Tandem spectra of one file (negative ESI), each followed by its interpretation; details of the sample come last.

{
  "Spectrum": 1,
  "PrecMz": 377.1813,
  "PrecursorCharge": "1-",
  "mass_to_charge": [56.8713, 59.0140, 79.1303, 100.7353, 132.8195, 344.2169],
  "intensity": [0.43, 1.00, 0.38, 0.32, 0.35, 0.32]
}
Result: Ion formula probably C17H29O9-. A better scan would help confirm this. Much of the strong signal is not assigned to this ion. Observed at 6.7 min. Collision energy 30.

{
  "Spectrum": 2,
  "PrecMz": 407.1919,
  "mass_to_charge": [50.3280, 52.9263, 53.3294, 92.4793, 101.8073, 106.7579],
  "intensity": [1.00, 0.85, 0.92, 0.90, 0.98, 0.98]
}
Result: Ion formula probably C18H31O10-. A better scan would help confirm this. Much of the strong signal is not assigned to this ion. Observed at 6.6 min. Collision energy 30.

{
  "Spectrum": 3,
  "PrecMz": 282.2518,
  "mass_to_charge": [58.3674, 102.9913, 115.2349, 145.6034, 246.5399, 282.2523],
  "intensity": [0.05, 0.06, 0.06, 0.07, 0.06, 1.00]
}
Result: Ion formula probably C18H33O2-. What was isolated is the M+1 isotope of that ion. Observed at 6.7 min. Collision energy 30.

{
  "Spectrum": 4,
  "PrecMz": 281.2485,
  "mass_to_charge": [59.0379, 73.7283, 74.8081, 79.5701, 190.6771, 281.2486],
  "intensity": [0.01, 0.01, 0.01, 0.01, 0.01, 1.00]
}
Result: Ion formula C18H33O2-; adduct and structure open. A better scan would help confirm this. Observed at 6.7 min. Collision energy 30.

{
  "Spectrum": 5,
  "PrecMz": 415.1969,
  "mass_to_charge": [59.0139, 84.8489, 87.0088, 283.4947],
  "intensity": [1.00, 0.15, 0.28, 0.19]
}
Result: Main product ions: 87.0088 C3H3O3-, 59.0139 C2H3O2-. Ion formula C20H31O9-; adduct and structure open. Estimated probability 0.96. The spectrum may be mixed. Observed at 6.6 min. Collision energy 30.

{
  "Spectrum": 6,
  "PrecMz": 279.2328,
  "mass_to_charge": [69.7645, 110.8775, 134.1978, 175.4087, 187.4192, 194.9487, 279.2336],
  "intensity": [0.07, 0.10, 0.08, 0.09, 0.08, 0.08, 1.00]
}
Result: Ion formula C18H31O2-; adduct and structure open. May be an in-source fragment. Observed at 6.6 min. Collision energy 30.

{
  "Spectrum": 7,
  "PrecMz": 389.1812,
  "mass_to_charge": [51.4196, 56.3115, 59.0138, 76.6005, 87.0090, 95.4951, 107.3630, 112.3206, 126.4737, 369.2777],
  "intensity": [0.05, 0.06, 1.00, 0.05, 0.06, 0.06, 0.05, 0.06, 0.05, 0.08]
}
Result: Fragment formulas: 87.0090 C3H3O3-, 59.0138 C2H3O2-. Ion formula probably C18H29O9-. Estimated probability 0.67. The spectrum may be mixed. Observed at 6.6 min. Collision energy 30.

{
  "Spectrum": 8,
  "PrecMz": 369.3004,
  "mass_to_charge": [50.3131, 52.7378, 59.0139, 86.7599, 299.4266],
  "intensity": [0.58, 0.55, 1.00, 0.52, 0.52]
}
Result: Ion formula C22H41O4-; adduct and structure open. A better scan would help confirm this. The spectrum may be mixed. Observed at 6.6 min. Collision energy 30.

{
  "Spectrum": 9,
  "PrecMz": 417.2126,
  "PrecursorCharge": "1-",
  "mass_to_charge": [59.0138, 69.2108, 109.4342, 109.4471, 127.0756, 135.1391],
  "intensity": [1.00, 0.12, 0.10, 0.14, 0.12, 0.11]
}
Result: Main product ions: 127.0756 C7H11O2-, 59.0138 C2H3O2-. Ion formula probably C20H33O9-. Estimated probability 0.85. The spectrum may be mixed. Observed at 6.6 min. Collision energy 30.

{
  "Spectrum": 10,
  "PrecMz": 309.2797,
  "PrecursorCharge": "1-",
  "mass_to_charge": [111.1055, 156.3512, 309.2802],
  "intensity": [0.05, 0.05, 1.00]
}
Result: Ion formula probably C20H37O2-. A better scan would help confirm this. Observed at 6.6 min. Collision energy 30.

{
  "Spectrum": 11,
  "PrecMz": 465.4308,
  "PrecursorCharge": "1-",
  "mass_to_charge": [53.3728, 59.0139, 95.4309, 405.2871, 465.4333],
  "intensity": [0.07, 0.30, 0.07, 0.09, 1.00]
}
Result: Ion formula probably C30H57O3-. Estimated probability 0.66. The spectrum may be mixed. Observed at 6.6 min. Collision energy 30.

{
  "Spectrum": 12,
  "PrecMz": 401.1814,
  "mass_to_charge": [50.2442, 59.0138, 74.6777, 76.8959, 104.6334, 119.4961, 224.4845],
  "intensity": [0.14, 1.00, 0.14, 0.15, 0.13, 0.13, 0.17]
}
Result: Ion formula C19H29O9-; adduct and structure open. A better scan would help confirm this. Estimated probability 0.94. The spectrum may be mixed. Observed at 6.6 min. Collision energy 30.

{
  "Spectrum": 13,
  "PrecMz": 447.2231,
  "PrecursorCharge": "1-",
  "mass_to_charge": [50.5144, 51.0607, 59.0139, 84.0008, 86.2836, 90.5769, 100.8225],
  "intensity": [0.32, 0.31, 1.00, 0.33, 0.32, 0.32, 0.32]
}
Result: Ion formula probably C21H35O10-. Much of the strong signal is not assigned to this ion. Observed at 6.6 min. Collision energy 30.

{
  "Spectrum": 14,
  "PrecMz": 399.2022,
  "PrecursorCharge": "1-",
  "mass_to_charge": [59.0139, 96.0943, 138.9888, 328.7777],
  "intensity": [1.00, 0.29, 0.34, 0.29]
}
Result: Assigned ions: 138.9888 C2H3O7-, 59.0139 C2H3O2-. Ion formula probably C20H31O8-. Estimated probability 0.69. The spectrum may be mixed. Observed at 6.6 min. Collision energy 30.

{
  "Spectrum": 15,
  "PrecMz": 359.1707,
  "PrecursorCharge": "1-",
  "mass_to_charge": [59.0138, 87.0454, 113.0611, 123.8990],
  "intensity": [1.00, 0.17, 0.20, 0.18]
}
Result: Peaks explained: 113.0611 C6H9O2-, 59.0138 C2H3O2-. Ion formula probably C17H27O8-. Estimated probability 0.88. Observed at 6.6 min. Collision energy 30.

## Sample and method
Sample origin: Caenorhabditis elegans
Mass spectrometer: Thermo Orbitrap ID-X Tribrid
Preparation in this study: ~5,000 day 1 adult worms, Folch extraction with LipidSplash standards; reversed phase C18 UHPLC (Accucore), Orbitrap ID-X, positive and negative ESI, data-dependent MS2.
Sample metadata: method: negative mode lipidomics, C18; material: whole worms (day 1 adults); medium: NGM plates with OP50, 51 mM NaCl; time: day 1 adult; genotype: osm-8(dr170) ptr-23(dr180) double mutant
Title: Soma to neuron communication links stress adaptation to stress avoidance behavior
